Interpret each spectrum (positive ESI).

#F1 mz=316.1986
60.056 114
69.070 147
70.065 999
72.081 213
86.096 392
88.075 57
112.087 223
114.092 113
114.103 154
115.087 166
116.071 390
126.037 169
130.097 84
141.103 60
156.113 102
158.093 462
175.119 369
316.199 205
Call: Ion C13H26N5O4+, likely [M+H]+ of C13H25N5O4; structure open. Likely class: Carboxylic acids and derivatives. Estimated probability 0.87. Eluted at 145 s.
Peak formulas, by exact mass: 69.070 C5H9+; 70.065 C4H8N+; 72.081 C4H10N+; 86.096 C5H12N+; 88.075 C4H10NO+; 112.087 C5H10N3+; 114.092 C6H12NO+; 114.103 C5H12N3+; 115.087 C5H11N2O+; 116.071 C5H10NO2+; 130.097 C5H12N3O+; 141.103 C7H13N2O+; 156.113 C7H14N3O+; 158.093 C6H12N3O2+; 175.119 C6H15N4O2+; 316.199 precursor

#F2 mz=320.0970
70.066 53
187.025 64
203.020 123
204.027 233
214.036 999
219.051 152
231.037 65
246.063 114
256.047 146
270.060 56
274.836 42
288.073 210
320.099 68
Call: Best ion formula, uncertain: C11H15N5NaO5+. Another ion of the same compound would help confirm this. Estimated probability 0.55. Eluted at 118 s.
Peak formulas, by exact mass: 70.066 C4H8N+; 219.051 C9H7N4O3+; 231.037 C9H8N2NaO4+ loss of C2H7N3O; 246.063 C10H8N5O3+ loss of CH7NaO2; 320.099 precursor

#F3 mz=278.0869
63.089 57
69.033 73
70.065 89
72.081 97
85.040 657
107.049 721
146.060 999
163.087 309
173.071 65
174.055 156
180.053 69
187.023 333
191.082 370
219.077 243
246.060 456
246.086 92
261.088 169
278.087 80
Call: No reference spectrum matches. No formula scored well. Precursor loses CH4O to 246.060, C3H9NO2 to 187.023. Fragments with one fitting formula: 85.040 C3H5N2O+, 72.081 C4H10N+, 70.065 C4H8N+, 69.033 C4H5O+. Eluted at 99 s.

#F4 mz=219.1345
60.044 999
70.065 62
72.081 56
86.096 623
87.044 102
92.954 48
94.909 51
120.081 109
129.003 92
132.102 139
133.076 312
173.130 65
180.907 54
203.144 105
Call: Ion C9H19N2O4+, likely [M+H]+ of C9H18N2O4; structure open. Likely class: Carboxylic acids and derivatives. Estimated probability 0.93. Eluted at 134 s.
Structure candidates for C9H18N2O4 [M+H]+, most likely first: Serylleucine, CC(C)CC(NC(=O)C(N)CO)C(=O)O: 30%; Ser-Ile, CCC(C)C(NC(=O)C(N)CO)C(=O)O: 13%; none of these: 57%
Peak formulas, by exact mass: 60.044 C2H6NO+; 70.065 C4H8N+; 72.081 C4H10N+; 86.096 C5H12N+; 87.044 C4H7O2+; 120.081 C8H10N+ loss of CH9NO4; 132.102 C6H14NO2+ loss of C3H5NO2; 133.076 C8H9N2+ loss of CH10O4

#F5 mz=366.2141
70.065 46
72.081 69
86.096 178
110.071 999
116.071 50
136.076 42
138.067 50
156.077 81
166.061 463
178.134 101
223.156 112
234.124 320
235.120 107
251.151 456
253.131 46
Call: Tentatively CC(C)CC(N)C(=O)NC(Cc1cnc[nH]1)C(=O)N1CCCC1C(=O)O or a related isomer (C17H27N5O4, [M+H]+). Estimated probability 0.53. Eluted at 155 s.
Structure candidates for C17H27N5O4 [M+H]+, most likely first: CC(C)CC(N)C(=O)NC(Cc1cnc[nH]1)C(=O)N1CCCC1C(=O)O: 22%; CCC(C)C(N)C(=O)NC(Cc1cnc[nH]1)C(=O)N1CCCC1C(=O)O: 17%; none of these: 61%
Peak formulas, by exact mass: 70.065 C4H8N+; 72.081 C4H10N+; 86.096 C5H12N+; 110.071 C5H8N3+; 116.071 C5H10NO2+; 136.076 C8H10NO+; 138.067 C6H8N3O+; 156.077 C6H10N3O2+; 166.061 C7H8N3O2+; 178.134 C10H16N3+; 223.156 C11H19N4O+; 234.124 C12H16N3O2+; 235.120 C11H15N4O2+; 251.151 C12H19N4O2+

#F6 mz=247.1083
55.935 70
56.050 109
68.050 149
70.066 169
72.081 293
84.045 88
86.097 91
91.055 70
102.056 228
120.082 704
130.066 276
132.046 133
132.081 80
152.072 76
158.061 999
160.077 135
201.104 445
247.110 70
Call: Ion C13H15N2O3+, likely [M+H]+ of C13H14N2O3; structure open. Estimated probability 0.72. Eluted at 146 s.
Structure candidates for C13H14N2O3 [M+H]+, most likely first: CC1NC(C(=O)O)CC12C(=O)Nc1ccccc12 (in silico): 15%; none of these: 85%
Peak formulas, by exact mass: 56.050 C3H6N+; 68.050 C4H6N+; 70.066 C4H8N+; 72.081 C4H10N+; 84.045 C4H6NO+; 91.055 C7H7+; 102.056 C4H8NO2+; 120.082 C8H10N+; 130.066 C9H8N+; 132.081 C9H10N+; 160.077 C10H10NO+ loss of C3H5NO2; 247.110 precursor

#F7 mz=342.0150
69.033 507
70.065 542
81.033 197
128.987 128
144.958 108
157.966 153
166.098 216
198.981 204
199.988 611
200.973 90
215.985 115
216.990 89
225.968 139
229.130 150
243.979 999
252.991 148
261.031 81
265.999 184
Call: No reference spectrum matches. No formula scored well. Fragments with one fitting formula: 81.033 C5H5O+, 70.065 C4H8N+, 69.033 C4H5O+. Eluted at 97 s.

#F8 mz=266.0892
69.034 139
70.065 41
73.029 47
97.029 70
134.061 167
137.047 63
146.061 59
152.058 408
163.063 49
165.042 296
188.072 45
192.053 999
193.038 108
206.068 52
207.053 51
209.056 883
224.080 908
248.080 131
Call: Best ion formula, uncertain: C10H12N5O4+. Estimated probability 0.64. Eluted at 117 s.
Peak formulas, by exact mass: 69.034 C4H5O+; 70.065 C4H8N+; 73.029 C3H5O2+; 97.029 C5H5O2+; 134.061 C8H8NO+; 137.047 C5H5N4O+; 152.058 C7H8N2O2+•; 165.042 C8H7NO3+•; 192.053 C9H8N2O3+•; 206.068 C8H8N5O2+ loss of C2H4O2; 209.056 C9H9N2O4+ loss of CH3N3

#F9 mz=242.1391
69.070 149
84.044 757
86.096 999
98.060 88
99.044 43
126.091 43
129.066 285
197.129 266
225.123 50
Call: Best ion formula, uncertain: C12H20NO4+. Estimated probability 0.58. Eluted at 149 s.
Peak formulas, by exact mass: 69.070 C5H9+; 84.044 C4H6NO+; 86.096 C5H12N+; 98.060 C5H8NO+; 99.044 C5H7O2+; 126.091 C7H12NO+

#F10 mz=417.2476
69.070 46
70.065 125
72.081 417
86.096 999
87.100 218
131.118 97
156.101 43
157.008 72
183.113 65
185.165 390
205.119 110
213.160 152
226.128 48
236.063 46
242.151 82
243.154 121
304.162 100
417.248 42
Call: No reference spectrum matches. No formula scored well. Fragments with one fitting formula: 131.118 C6H15N2O+, 86.096 C5H12N+, 72.081 C4H10N+, 70.065 C4H8N+. Eluted at 157 s.

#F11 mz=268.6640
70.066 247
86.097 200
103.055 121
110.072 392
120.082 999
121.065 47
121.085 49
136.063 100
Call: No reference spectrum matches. No formula scored well. Eluted at 145 s.

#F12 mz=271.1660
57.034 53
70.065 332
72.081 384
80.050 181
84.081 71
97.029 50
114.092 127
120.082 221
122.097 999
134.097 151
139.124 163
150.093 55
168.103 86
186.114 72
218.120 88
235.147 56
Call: Best ion formula, uncertain: C13H23N2O4+. Estimated probability 0.84. Eluted at 154 s.
Peak formulas, by exact mass: 57.034 C3H5O+; 70.065 C4H8N+; 72.081 C4H10N+; 80.050 C5H6N+; 84.081 C5H10N+; 97.029 C5H5O2+; 114.092 C6H12NO+; 120.082 C8H10N+; 122.097 C8H12N+; 134.097 C9H12N+

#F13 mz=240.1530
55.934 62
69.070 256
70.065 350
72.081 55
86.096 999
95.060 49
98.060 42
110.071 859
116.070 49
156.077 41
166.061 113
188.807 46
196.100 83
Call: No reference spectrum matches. Ranked ion formulas (unconfirmed): C12H22N3S+ (score 0.55, explains 64%). If right, neutral C12H21N3S, [M+H]+. Assuming C12H22N3S+: fragments: 110.071 C5H8N3+, 95.060 C5H7N2+, 86.096 C5H12N+, 72.081 C4H10N+, 70.065 C4H8N+, 69.070 C5H9+. Eluted at 155 s.

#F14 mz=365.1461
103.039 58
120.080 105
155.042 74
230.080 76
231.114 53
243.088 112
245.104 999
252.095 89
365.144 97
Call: Best ion formula, uncertain: C16H21N4O6+. Estimated probability 0.83. Eluted at 145 s.
Structure candidates for C16H20N4O6 [M+H]+, most likely first: CC1=CC2=Nc3c([nH]c(=O)[nH]c3=O)N(C(O)C(O)C(O)CO)C2C=C1C: 14%; none of these: 86%
Peak formulas, by exact mass: 103.039 C4H7O3+; 120.080 C8H10N+; 231.114 C13H15N2O2+; 243.088 C12H11N4O2+; 245.104 C12H13N4O2+; 365.144 precursor

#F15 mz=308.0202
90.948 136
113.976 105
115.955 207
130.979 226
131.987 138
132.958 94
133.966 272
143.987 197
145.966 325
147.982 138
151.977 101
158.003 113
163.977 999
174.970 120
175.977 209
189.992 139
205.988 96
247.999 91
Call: Reads as inorganic or metal-containing ion. Estimated probability 0.65. Eluted at 123 s.

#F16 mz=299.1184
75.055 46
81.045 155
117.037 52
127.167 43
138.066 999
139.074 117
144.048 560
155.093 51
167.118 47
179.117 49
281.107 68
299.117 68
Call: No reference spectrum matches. Ranked ion formulas (unconfirmed): C12H19N4O3S+ (score 0.44, explains 86%). Fragments with one fitting formula: 155.093 C6H11N4O+, 138.066 C6H8N3O+, 81.045 C4H5N2+. Eluted at 100 s.

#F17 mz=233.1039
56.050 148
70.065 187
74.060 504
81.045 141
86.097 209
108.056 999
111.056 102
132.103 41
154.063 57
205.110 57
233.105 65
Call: Ion C11H13N4O2+, likely [M+H]+ of C11H12N4O2; structure open. Likely class: Carboxylic acids and derivatives. Estimated probability 0.82. Eluted at 117 s.
Peak formulas, by exact mass: 56.050 C3H6N+; 70.065 C4H8N+; 74.060 C3H8NO+; 81.045 C4H5N2+; 108.056 C5H6N3+; 111.056 C5H7N2O+; 233.105 precursor

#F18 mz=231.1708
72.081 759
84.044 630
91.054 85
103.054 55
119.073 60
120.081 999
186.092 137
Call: Ion C11H23N2O3+, likely [M+H]+ of C11H22N2O3; structure open. Likely class: Carboxylic acids and derivatives. Estimated probability 0.89. Eluted at 154 s.
Peak formulas, by exact mass: 72.081 C4H10N+; 84.044 C4H6NO+; 91.054 C7H7+; 103.054 C8H7+; 120.081 C8H10N+

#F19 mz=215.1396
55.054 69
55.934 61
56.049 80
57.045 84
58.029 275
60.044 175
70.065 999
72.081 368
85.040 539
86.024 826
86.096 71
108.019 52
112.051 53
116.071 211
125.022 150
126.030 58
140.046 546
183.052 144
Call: Ion C10H19N2O3+, likely [M+H]+ of C10H18N2O3; structure open. Likely class: Carboxylic acids and derivatives. Estimated probability 0.78. Eluted at 108 s.
Peak formulas, by exact mass: 55.054 C4H7+; 56.049 C3H6N+; 57.045 C2H5N2+; 58.029 C2H4NO+; 60.044 C2H6NO+; 70.065 C4H8N+; 72.081 C4H10N+; 85.040 C3H5N2O+; 86.024 C3H4NO2+; 86.096 C5H12N+; 116.071 C5H10NO2+ loss of C5H9NO

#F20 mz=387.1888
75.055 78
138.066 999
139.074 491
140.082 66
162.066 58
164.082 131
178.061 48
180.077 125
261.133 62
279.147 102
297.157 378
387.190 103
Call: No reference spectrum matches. No formula scored well. Fragments with one fitting formula: 140.082 C6H10N3O+, 138.066 C6H8N3O+, 75.055 C2H7N2O+. Eluted at 109 s.

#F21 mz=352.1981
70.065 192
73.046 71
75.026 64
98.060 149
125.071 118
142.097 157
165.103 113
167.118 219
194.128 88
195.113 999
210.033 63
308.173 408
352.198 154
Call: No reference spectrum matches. Ranked ion formulas (unconfirmed): C16H26N5O4+ (score 0.34, explains 85%). Fragments with one fitting formula: 167.118 C9H15N2O+, 165.103 C9H13N2O+, 142.097 C6H12N3O+, 125.071 C6H9N2O+, 98.060 C5H8NO+, 70.065 C4H8N+. Eluted at 108 s.

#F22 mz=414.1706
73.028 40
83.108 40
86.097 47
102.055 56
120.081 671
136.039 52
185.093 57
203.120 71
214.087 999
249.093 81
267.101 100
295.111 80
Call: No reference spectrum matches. Ranked ion formulas (unconfirmed): C18H28N3O6S+ (score 0.20, explains 90%). Fragments with one fitting formula: 120.081 C8H10N+, 102.055 C4H8NO2+. Eluted at 144 s.

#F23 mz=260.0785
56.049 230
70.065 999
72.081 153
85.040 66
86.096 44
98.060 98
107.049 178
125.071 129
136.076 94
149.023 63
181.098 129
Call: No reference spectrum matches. Ranked ion formulas (unconfirmed): C11H10N5O3+ (score 0.89, explains 78%). If right, neutral C11H9N5O3, [M+H]+. Assuming C11H10N5O3+: assigned ions: 149.023 C8H5O3+, 136.076 C8H10NO+, 107.049 C7H7O+, 85.040 C3H5N2O+, 56.049 C3H6N+. Eluted at 107 s.

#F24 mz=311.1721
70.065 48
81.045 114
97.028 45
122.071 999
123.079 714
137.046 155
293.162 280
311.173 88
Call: Best ion formula, uncertain: C14H23N4O4+. Another ion of the same compound would help confirm this. Estimated probability 0.64. Eluted at 113 s.
Peak formulas, by exact mass: 70.065 C4H8N+; 81.045 C4H5N2+; 97.028 C5H5O2+; 122.071 C6H8N3+; 123.079 C6H9N3+•; 137.046 C5H5N4O+; 311.173 precursor

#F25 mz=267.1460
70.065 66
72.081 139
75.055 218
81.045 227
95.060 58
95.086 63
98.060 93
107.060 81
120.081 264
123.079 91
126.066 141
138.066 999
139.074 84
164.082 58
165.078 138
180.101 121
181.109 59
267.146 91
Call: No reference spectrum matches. Ranked ion formulas (unconfirmed): C12H19N4O3+ (score 0.63, explains 100%). If right, neutral C12H18N4O3, [M+H]+. Assuming C12H19N4O3+: fragment formulas: 181.109 C8H13N4O+, 180.101 C10H14NO2+, 165.078 C7H9N4O+, 164.082 C8H10N3O+, 138.066 C6H8N3O+, 126.066 C5H8N3O+, 120.081 C8H10N+, 107.060 C6H7N2+, 98.060 C5H8NO+, 95.086 C7H11+, 95.060 C5H7N2+, 81.045 C4H5N2+, 75.055 C2H7N2O+, 72.081 C4H10N+, 70.065 C4H8N+. Eluted at 118 s.

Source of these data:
Species: Burkholderia
MS platform: Orbitrap ID-X
Study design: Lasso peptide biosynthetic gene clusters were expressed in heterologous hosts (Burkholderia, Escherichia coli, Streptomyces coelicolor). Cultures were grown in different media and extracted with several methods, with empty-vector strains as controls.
Extract: butanol
Medium: M20
Method: Orbitrap ID-X LC-MS/MS
Data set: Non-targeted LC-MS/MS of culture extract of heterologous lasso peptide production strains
